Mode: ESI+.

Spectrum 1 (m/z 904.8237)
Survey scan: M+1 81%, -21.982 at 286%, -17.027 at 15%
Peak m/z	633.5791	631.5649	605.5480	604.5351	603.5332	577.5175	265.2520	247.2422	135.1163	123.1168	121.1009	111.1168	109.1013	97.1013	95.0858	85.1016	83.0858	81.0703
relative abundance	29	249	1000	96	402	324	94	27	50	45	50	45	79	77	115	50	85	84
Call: Best ion formula, uncertain: C57H108NO6+. Class: Glycerolipids. What was isolated is the M+2 isotope of that ion. RT = 1089 s Energy setting: 25.

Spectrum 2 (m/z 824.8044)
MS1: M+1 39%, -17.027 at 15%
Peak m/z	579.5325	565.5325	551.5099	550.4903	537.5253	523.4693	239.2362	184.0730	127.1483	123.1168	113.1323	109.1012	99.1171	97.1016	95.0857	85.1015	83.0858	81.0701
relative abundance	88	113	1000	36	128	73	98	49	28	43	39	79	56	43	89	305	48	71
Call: The ion is C52H106NO5+. Much of the strong signal is not assigned to this ion. RT = 1090 s Energy setting: 25.

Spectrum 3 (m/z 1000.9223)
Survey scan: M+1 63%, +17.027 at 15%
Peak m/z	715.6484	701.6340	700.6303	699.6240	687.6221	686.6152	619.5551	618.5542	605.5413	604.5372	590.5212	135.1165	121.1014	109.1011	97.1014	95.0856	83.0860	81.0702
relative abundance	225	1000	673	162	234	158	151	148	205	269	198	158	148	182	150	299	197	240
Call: The ion is C64H122NO6+. Class: Glycerolipids. A better scan would help confirm this. RT = 1089 s Energy setting: 25.
Fragment ions: 81.0702: C6H9+ | 83.0860: C6H11+ | 95.0856: C7H11+ | 97.1014: C7H13+ | 109.1011: C8H13+ | 121.1014: C9H13+ | 135.1165: C10H15+ | 619.5551: C39H73NO4+• | 701.6340: C45H83NO4+• | 715.6484: C46H85NO4+•

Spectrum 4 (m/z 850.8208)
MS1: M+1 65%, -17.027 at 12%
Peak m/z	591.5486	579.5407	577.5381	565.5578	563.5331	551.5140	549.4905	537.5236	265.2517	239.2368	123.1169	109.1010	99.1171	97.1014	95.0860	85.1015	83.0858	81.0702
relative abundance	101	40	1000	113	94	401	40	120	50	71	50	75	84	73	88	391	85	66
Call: Best ion formula, uncertain: C54H108NO5+. RT = 1089 s Energy setting: 25.

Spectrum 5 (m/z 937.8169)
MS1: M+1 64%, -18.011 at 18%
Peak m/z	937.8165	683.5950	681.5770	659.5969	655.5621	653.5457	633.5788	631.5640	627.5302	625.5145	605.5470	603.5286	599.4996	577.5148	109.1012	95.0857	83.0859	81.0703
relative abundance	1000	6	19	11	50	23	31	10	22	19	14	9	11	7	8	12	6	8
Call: Likely formula C59H110O6 ([M+Na]+, ion C59H110NaO6+). Class: Glycerolipids. RT = 1090 s Energy setting: 25.
Fragment ions: 81.0703: C6H9+ | 83.0859: C6H11+ | 95.0857: C7H11+ | 109.1012: C8H13+ | 599.4996: C37H68NaO4+ | 605.5470: C37H74NaO4+ | 631.5640: C39H76NaO4+ | 633.5788: C39H78NaO4+ | 655.5621: C41H76NaO4+ | 683.5950: C43H80NaO4+ | 937.8165: precursor

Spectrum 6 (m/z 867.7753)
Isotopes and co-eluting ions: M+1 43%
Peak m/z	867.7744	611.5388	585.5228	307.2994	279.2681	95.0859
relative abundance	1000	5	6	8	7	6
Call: Best ion formula, uncertain: C55H104NaO5+. RT = 1089 s Energy setting: 25.
Fragment ions: 95.0859: C7H11+ | 279.2681: C19H35O+ | 307.2994: C21H39O+ | 611.5388: C39H72NaO3+ | 867.7744: precursor

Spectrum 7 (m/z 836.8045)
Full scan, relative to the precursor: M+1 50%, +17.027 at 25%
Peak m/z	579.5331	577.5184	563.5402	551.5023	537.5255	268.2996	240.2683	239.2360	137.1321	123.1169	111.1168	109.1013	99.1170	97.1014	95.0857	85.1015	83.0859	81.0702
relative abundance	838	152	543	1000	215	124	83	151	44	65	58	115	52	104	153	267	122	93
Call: Best ion formula, uncertain: C53H106NO5+. RT = 1089 s Energy setting: 25.
Fragment ions: 81.0702: C6H9+ | 83.0859: C6H11+ | 85.1015: C6H13+ | 95.0857: C7H11+ | 97.1014: C7H13+ | 99.1170: C7H15+ | 109.1013: C8H13+ | 111.1168: C8H15+ | 123.1169: C9H15+ | 137.1321: C10H17+ | 239.2360: C16H31O+ | 240.2683: C16H34N+ | 268.2996: C18H38N+ | 537.5255: C35H69O3+ | 551.5023: C35H67O4+ | 563.5402: C37H71O3+ | 579.5331: C37H71O4+

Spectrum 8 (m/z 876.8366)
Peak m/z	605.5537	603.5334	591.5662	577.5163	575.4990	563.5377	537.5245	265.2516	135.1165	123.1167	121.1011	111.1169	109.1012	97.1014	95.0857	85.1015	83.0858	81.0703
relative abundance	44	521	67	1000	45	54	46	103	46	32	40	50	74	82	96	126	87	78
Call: Small ions: 109.1012 C8H13+, 97.1014 C7H13+, 95.0857 C7H11+, 85.1015 C6H13+, 83.0858 C6H11+, 81.0703 C6H9+. Formula: undetermined. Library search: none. The spectrum may be mixed. RT = 1089 s Energy setting: 25.

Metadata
Source: Homo sapiens
MS platform: ABI Sciex 6600 TripleTOF
Strain: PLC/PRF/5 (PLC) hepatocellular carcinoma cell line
Genotype: wild type
Material: Cultured cells
This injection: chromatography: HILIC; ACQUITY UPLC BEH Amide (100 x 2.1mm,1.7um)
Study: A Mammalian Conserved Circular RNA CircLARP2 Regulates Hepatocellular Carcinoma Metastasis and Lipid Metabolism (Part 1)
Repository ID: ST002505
